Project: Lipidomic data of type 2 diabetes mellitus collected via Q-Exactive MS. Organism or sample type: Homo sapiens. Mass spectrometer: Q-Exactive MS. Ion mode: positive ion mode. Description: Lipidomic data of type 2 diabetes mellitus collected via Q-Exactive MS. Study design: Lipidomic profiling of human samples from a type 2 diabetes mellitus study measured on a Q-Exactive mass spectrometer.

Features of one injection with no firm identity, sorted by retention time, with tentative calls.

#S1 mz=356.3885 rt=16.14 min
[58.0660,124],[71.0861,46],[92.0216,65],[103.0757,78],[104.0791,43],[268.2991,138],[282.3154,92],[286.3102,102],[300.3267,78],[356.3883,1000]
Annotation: Ion formula probably C23H50NO+.

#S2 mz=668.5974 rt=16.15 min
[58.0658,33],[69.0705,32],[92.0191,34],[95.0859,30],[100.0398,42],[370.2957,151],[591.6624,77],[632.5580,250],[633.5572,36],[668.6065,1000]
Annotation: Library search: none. No formula scored well. Small ions: 100.0398 C4H6NO2+, 95.0859 C7H11+, 69.0705 C5H9+, 58.0658 C3H8N+.

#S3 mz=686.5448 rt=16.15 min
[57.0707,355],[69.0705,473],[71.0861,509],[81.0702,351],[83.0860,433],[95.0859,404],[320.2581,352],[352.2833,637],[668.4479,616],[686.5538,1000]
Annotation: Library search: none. No formula scored well. Small ions: 95.0859 C7H11+, 83.0860 C6H11+, 81.0702 C6H9+, 71.0861 C5H11+, 69.0705 C5H9+.
